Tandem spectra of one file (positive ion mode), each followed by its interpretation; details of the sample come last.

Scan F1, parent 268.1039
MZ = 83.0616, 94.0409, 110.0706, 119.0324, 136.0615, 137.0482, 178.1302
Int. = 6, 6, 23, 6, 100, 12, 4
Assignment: Likely Adenosine, Nc1ncnc2c1ncn2C1OC(CO)C(O)C1O (C10H13N5O4, [M+H]+). Likely class: Purine nucleosides. (p = 0.89). Retention time: 0.3 min.
Peak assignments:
  136.0615 C5H6N5+ protonated adenine
  119.0324 C4H7O4+
  110.0706 C5H8N3+
  83.0616 C4H7N2+
Structure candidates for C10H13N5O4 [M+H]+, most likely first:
  Adenosine, Nc1ncnc2c1ncn2C1OC(CO)C(O)C1O 89%
  not listed 11%

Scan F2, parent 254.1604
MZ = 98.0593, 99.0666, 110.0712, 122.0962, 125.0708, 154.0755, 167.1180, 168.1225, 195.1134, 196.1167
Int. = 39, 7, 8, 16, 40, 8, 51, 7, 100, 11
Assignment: [M+H]+ of C11H19N5O2; a weak lead is Verpacamide A, NC(N)=NCCCC1NC(=O)C2CCCN2C1=O or something close to it. (p = 0.67). Retention time: 0.4 min.
Peak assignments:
  195.1134 C10H15N2O2+ loss of CH5N3
  167.1180 C9H15N2O+ loss of C2H5N3O
  125.0708 C6H9N2O+
  122.0962 C8H12N+
  110.0712 C5H8N3+
  98.0593 C5H8NO+
Structure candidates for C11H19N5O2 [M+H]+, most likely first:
  Verpacamide A, NC(N)=NCCCC1NC(=O)C2CCCN2C1=O 67%
  not listed 33%

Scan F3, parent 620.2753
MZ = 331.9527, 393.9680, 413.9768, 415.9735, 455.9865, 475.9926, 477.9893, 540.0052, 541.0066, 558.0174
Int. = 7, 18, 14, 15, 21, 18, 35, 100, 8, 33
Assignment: Ion formula probably C25H42N5O13+. This scan alone may not settle the call. Some main peaks are unassigned, so the spectrum may be mixed. Retention time: 0.7 min.

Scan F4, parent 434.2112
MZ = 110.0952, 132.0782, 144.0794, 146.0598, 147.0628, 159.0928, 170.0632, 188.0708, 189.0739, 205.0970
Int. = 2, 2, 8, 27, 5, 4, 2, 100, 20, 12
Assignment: Ion C22H32N3O4S+, likely [M+H]+ of C22H31N3O4S; structure open. (p = 0.79). Retention time: 1.1 min.
Peak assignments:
  205.0970 C11H13N2O2+
  188.0708 C11H10NO2+
  146.0598 C9H8NO+
  144.0794 C10H10N+

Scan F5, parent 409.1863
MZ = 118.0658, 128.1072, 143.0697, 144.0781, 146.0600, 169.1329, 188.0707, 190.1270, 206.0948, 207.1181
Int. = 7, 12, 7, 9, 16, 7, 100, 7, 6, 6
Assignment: Ion C22H25N4O4+, likely [M+H]+ of C22H24N4O4; structure open. (p = 0.74). Retention time: 1.1 min.
Peak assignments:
  207.1181 C16H15+
  206.0948 C15H12N+
  188.0707 C11H10NO2+
  169.1329 C9H17N2O+
  146.0600 C9H8NO+
  143.0697 C7H11O3+
  128.1072 C7H14NO+
  118.0658 C8H8N+

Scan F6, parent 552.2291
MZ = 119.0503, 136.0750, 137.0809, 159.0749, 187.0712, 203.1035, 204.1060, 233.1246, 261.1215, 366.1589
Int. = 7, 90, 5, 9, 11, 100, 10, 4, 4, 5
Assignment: Ion C24H34N5O10+, likely [M+H]+ of C24H33N5O10; structure open. Likely class: Polypeptides. This scan alone may not settle the call. (p = 0.92). Retention time: 1.3 min.
Peak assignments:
  366.1589 C12H24N5O8+
  203.1035 C8H15N2O4+
  187.0712 C7H11N2O4+
  159.0749 C6H11N2O3+
  136.0750 C8H10NO+
  119.0503 C8H7O+
Structure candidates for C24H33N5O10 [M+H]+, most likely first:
  CC(NC(=O)C(N)CC(=O)O)C(=O)NC(Cc1ccc(O)cc1)C(=O)N1CCCC1C(=O)NC(CO)C(=O)O 49%
  not listed 51%

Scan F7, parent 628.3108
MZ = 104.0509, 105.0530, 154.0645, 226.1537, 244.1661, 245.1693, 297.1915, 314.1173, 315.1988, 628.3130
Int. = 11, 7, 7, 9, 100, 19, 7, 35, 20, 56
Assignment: Ion C27H46N7O8S+, likely [M+H]+ of C27H45N7O8S; structure open. This scan alone may not settle the call. (p = 0.72). Retention time: 1.6 min.
Peak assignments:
  628.3130 precursor
  226.1537 C11H20N3O2+
Structure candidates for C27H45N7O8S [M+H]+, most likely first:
  CSCCC(NC(=O)C(C)NC(=O)C1CCC(=O)N1)C(=O)NC(C)C(=O)N1CCCC1C(=O)NC(CCCCN)C(=O)O (in silico) 13%
  not listed 87%

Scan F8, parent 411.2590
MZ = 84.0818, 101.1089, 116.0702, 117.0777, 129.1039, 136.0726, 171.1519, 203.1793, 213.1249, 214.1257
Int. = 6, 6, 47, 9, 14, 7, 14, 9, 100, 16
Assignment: Likely CC(C)C(N)C(=O)NC(C(=O)N1CCCC1C(=O)N1CCCC1C(=O)O)C(C)C or a close isomer (C20H34N4O5, [M+H]+). (p = 0.73). Retention time: 1.9 min.
Peak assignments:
  203.1793 C15H23+
  116.0702 C5H10NO2+
  101.1089 C5H13N2+
  84.0818 C5H10N+
Structure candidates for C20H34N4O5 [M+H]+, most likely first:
  CC(C)C(N)C(=O)NC(C(=O)N1CCCC1C(=O)N1CCCC1C(=O)O)C(C)C 73%
  not listed 27%

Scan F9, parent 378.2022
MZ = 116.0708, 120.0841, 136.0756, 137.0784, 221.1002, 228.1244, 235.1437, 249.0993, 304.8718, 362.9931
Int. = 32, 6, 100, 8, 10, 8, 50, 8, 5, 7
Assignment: Likely Tyr-Val-Pro, CC(C)C(NC(=O)C(N)Cc1ccc(O)cc1)C(=O)N1CCCC1C(=O)O or a close isomer (C19H27N3O5, [M+H]+). (p = 0.75). Retention time: 2.1 min.
Peak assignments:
  235.1437 C13H19N2O2+
  228.1244 C11H18NO4+
  136.0756 C8H10NO+
  116.0708 C5H10NO2+
Structure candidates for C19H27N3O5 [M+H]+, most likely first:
  Tyr-Val-Pro, CC(C)C(NC(=O)C(N)Cc1ccc(O)cc1)C(=O)N1CCCC1C(=O)O 75%
  not listed 25%

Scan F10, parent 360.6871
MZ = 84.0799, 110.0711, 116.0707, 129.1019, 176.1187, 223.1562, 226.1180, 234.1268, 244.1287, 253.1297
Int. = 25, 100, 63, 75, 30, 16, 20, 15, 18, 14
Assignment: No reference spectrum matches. No confident formula. Low-mass fragments fit 116.0707 C5H10NO2+, 84.0799 C5H10N+. Possible markers: 84.0799 (lysine or pipecolate immonium). Retention time: 2.2 min.

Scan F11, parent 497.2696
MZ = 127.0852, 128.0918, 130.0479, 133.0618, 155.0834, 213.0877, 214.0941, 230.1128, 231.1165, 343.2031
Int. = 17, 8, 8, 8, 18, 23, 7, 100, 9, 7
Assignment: [M+H]+ of C22H36N6O7; a weak lead is CCC(C)C(NC(=O)C1CCCN1C(=O)CN)C(=O)N1CCCC1C(=O)NC(CC(N)=O)C(=O)O or something close to it. This scan alone may not settle the call. (p = 0.51). Retention time: 2.3 min.
Peak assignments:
  343.2031 C20H27N2O3+
  230.1128 C9H16N3O4+
  155.0834 C12H11+
  133.0618 C4H9N2O3+
  127.0852 C6H11N2O+
Structure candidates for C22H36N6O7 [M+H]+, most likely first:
  CCC(C)C(NC(=O)C1CCCN1C(=O)CN)C(=O)N1CCCC1C(=O)NC(CC(N)=O)C(=O)O 27%
  CC(C)CC(NC(=O)C1CCCN1C(=O)CN)C(=O)N1CCCC1C(=O)NC(CC(N)=O)C(=O)O (in silico) 8%
  not listed 65%

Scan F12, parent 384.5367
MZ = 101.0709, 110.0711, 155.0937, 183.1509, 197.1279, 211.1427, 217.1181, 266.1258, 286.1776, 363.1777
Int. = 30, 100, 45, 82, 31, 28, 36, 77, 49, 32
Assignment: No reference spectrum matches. No confident formula. Low-mass fragments fit 101.0709 C4H9N2O+. Retention time: 2.3 min.

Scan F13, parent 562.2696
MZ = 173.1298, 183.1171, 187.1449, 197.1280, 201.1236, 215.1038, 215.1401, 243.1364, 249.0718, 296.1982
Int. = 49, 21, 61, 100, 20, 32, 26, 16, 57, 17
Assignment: Ion C23H40N5O11+, likely [M+H]+ of C23H39N5O11; structure open. This scan alone may not settle the call. (p = 0.92). Retention time: 2.4 min.
Peak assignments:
  243.1364 C16H19O2+
  201.1236 C9H17N2O3+
  197.1280 C10H17N2O2+
  187.1449 C9H19N2O2+
  183.1171 C14H15+
  173.1298 C8H17N2O2+

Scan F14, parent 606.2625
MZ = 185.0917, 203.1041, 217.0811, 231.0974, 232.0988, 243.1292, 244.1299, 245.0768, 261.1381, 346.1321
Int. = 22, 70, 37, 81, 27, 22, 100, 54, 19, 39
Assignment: Ion C24H40N5O13+, likely [M+H]+ of C24H39N5O13; structure open. This scan alone may not settle the call. (p = 0.91). Retention time: 2.4 min.
Peak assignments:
  261.1381 C18H17N2+
  245.0768 C9H13N2O6+
  243.1292 C6H19N4O6+
  231.0974 C9H15N2O5+
  217.0811 C8H13N2O5+
  185.0917 C8H13N2O3+

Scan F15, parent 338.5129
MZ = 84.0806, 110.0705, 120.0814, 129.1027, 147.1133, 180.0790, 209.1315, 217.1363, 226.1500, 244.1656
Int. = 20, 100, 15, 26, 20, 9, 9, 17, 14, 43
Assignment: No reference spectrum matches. No confident formula. Low-mass fragments fit 84.0806 C5H10N+. Possible markers: 84.0806 (lysine or pipecolate immonium). Retention time: 2.5 min.

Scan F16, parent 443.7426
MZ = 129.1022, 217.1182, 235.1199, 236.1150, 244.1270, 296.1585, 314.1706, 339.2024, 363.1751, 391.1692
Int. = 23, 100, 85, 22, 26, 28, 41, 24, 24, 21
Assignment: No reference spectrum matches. No confident formula. Retention time: 2.5 min.

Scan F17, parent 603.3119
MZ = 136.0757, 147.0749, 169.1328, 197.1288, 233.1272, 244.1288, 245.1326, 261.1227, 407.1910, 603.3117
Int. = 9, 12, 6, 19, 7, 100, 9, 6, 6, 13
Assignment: Likely CC(C)C(N)C(=O)N1CCCC1C(=O)NC(Cc1ccc(O)cc1)C(=O)N1CCCC1C(=O)NC(CCC(N)=O)C(=O)O or a close isomer (C29H42N6O8, [M+H]+). (p = 0.78). Retention time: 2.5 min.
Peak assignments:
  603.3117 precursor
  261.1227 C14H17N2O3+
  244.1288 C10H18N3O4+
  233.1272 C13H17N2O2+
  197.1288 C10H17N2O2+
  169.1328 C9H17N2O+
  136.0757 C8H10NO+
Structure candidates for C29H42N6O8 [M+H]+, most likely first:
  CC(C)C(N)C(=O)N1CCCC1C(=O)NC(Cc1ccc(O)cc1)C(=O)N1CCCC1C(=O)NC(CCC(N)=O)C(=O)O 78%
  not listed 22%

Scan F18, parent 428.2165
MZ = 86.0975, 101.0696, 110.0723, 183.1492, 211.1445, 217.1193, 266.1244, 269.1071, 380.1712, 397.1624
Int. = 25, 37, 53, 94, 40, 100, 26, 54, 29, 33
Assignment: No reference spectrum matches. No confident formula. Low-mass fragments fit 101.0696 C4H9N2O+, 86.0975 C5H12N+. Possible markers: 86.0975 (leucine or isoleucine immonium). Retention time: 2.6 min.

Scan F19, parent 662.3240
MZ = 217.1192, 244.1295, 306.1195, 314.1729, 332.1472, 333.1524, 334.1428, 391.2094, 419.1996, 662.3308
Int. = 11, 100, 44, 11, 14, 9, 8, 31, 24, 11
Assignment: Ion C29H44N9O9+, likely [M+H]+ of C29H43N9O9; structure open. This scan alone may not settle the call. (p = 0.91). Retention time: 2.6 min.
Structure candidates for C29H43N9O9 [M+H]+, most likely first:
  CC(C)CC(NC(=O)CNC(=O)C(Cc1cnc[nH]1)NC(=O)C1CCC(=O)N1)C(=O)N1CCCC1C(=O)NC(CCC(N)=O)C(=O)O (in silico) 11%
  CCC(C)C(NC(=O)CNC(=O)C(Cc1cnc[nH]1)NC(=O)C1CCC(=O)N1)C(=O)N1CCCC1C(=O)NC(CCC(N)=O)C(=O)O (in silico) 8%
  not listed 81%

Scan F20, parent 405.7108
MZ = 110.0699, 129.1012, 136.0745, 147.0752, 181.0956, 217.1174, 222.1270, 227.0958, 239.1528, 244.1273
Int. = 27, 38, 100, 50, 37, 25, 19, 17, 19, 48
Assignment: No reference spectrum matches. No confident formula. Retention time: 2.6 min.

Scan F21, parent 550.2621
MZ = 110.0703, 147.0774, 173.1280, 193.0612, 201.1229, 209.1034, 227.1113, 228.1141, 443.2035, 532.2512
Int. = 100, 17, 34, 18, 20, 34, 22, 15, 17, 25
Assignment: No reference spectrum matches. Candidate ion formulas, none certain: C26H41NNaO10+ 0.37. Neutral losses: H2O to 532.2512. Retention time: 2.6 min.

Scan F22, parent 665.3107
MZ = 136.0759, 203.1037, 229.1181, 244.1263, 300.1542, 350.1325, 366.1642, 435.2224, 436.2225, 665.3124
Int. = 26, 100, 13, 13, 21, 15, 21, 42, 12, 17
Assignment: Ion C30H45N6O11+, likely [M+H]+ of C30H44N6O11; structure open. This scan alone may not settle the call. (p = 0.89). Retention time: 2.6 min.
Peak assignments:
  136.0759 C8H10NO+

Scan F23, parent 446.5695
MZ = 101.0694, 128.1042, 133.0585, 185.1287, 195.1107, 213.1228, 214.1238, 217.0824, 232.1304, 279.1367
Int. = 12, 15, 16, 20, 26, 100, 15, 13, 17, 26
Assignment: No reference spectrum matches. No confident formula. Low-mass fragments fit 101.0694 C4H9N2O+. Retention time: 2.6 min.

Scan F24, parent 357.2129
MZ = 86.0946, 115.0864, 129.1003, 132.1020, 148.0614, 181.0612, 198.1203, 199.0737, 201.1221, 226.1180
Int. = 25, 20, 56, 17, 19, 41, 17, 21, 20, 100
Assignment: Ion formula probably C16H29N4O5+. (p = 0.81). Retention time: 2.7 min.
Peak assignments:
  226.1180 C10H16N3O3+
  201.1221 C9H17N2O3+
  199.0737 C13H11O2+
  181.0612 C8H9N2O3+
  148.0614 C5H10NO4+
  132.1020 C6H14NO2+
  129.1003 C6H13N2O+
  115.0864 C5H11N2O+
  86.0946 C5H12N+

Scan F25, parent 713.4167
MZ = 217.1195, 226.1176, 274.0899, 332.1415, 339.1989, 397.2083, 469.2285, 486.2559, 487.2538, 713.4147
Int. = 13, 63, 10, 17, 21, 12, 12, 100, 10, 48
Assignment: Ion formula probably C32H57N8O10+. This scan alone may not settle the call. (p = 0.73). Retention time: 2.7 min.
Peak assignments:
  713.4147 precursor
  226.1176 C10H16N3O3+

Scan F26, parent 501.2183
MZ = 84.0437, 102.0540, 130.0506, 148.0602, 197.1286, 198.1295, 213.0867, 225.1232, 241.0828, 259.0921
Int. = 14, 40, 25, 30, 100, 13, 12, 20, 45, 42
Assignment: Ion formula probably C21H33N4O10+. (p = 0.89). Retention time: 2.7 min.
Peak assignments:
  259.0921 C10H15N2O6+
  225.1232 C11H17N2O3+
  213.0867 C9H13N2O4+
  197.1286 C10H17N2O2+
  148.0602 C5H10NO4+
  130.0506 C5H8NO3+
  102.0540 C4H8NO2+
  84.0437 C4H6NO+

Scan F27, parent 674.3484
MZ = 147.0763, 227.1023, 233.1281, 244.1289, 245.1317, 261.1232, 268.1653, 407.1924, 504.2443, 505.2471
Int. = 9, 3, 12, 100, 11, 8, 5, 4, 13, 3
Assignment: [M+H]+ of C32H47N7O9; a weak lead is CC(N)C(=O)NC(C(=O)N1CCCC1C(=O)NC(Cc1ccc(O)cc1)C(=O)N1CCCC1C(=O)NC(CCC(N)=O)C(=O)O)C(C)C or something close to it. (p = 0.51). Retention time: 2.7 min.
Peak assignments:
  268.1653 C13H22N3O3+
  261.1232 C14H17N2O3+
  233.1281 C13H17N2O2+
  147.0763 C5H11N2O3+
Structure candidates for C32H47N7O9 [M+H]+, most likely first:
  CC(N)C(=O)NC(C(=O)N1CCCC1C(=O)NC(Cc1ccc(O)cc1)C(=O)N1CCCC1C(=O)NC(CCC(N)=O)C(=O)O)C(C)C 51%
  not listed 49%

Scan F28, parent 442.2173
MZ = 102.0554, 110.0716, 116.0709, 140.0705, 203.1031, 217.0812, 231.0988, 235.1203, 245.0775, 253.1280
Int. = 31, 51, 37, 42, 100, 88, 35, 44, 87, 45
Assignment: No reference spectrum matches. Candidate ion formulas, none certain: C24H32N3O3S+ 0.17; C20H32N3O8+ 0.09. Low-mass fragments fit 116.0709 C5H10NO2+, 102.0554 C4H8NO2+. Retention time: 2.8 min.

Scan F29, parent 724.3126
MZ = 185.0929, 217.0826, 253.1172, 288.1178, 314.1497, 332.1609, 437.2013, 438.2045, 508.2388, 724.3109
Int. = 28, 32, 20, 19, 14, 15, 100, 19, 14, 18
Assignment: Ion C31H46N7O13+, likely [M+H]+ of C31H45N7O13; structure open. (p = 0.90). Retention time: 2.8 min.
Peak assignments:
  724.3109 precursor
  185.0929 C8H13N2O3+
Structure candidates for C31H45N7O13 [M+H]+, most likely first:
  CC(NC(=O)C(CCC(=O)O)NC(=O)C(N)CO)C(=O)N1CCCC1C(=O)NC(CO)C(=O)NC(Cc1ccccc1)C(=O)NC(CO)C(=O)O (in silico) 16%
  CC(NC(=O)C(CO)NC(=O)C(N)CCC(=O)O)C(=O)N1CCCC1C(=O)NC(CO)C(=O)NC(Cc1ccccc1)C(=O)NC(CO)C(=O)O (in silico) 4%
  not listed 80%

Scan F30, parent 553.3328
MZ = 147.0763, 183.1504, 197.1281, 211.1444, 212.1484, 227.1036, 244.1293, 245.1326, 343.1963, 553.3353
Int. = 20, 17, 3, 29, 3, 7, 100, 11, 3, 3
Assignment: [M+H]+ of C26H44N6O7; a weak lead is CC(C)CC(N)C(=O)N1CCCC1C(=O)NC(C(=O)N1CCCC1C(=O)NC(CCC(N)=O)C(=O)O)C(C)C or something close to it. (p = 0.54). Retention time: 2.8 min.
Peak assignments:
  553.3353 precursor
  244.1293 C10H18N3O4+
  211.1444 C11H19N2O2+
  183.1504 C10H19N2O+
  147.0763 C5H11N2O3+
Structure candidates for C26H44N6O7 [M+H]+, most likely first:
  CC(C)CC(N)C(=O)N1CCCC1C(=O)NC(C(=O)N1CCCC1C(=O)NC(CCC(N)=O)C(=O)O)C(C)C 54%
  CCC(C)C(N)C(=O)N1CCCC1C(=O)NC(C(=O)N1CCCC1C(=O)NC(CCC(N)=O)C(=O)O)C(C)C (in silico) 7%
  not listed 39%

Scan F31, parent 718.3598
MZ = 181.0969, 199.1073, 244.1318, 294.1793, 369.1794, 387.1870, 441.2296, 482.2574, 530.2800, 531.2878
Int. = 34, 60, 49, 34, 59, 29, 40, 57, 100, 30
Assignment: Ion C30H52N7O13+, likely [M+H]+ of C30H51N7O13; structure open. This scan alone may not settle the call. (p = 0.88). Retention time: 2.8 min.
Peak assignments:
  199.1073 C9H15N2O3+
  181.0969 C9H13N2O2+

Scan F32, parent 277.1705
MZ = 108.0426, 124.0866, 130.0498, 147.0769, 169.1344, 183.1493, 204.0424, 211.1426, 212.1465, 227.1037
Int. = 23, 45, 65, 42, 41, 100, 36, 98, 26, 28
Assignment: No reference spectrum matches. No confident formula. Retention time: 2.8 min.

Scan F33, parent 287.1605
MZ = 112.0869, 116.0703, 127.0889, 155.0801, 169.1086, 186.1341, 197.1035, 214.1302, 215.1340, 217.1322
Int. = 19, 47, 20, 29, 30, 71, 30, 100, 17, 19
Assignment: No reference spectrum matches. Candidate ion formulas, none certain: C13H23N2O5+ 0.23. Low-mass fragments fit 116.0703 C5H10NO2+. Retention time: 2.8 min.

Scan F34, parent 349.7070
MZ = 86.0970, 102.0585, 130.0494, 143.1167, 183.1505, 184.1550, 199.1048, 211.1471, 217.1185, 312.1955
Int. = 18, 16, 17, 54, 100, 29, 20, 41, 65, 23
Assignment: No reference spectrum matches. No confident formula. Low-mass fragments fit 86.0970 C5H12N+. Possible markers: 86.0970 (leucine or isoleucine immonium). Retention time: 2.8 min.

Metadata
Acquired on: maXis
Sample: setting: bioreactor; treatment: Phenalanocholic acid; time: 0 h
Study: Bile Acid Bioreactor Samples
Tags: Bile Acids
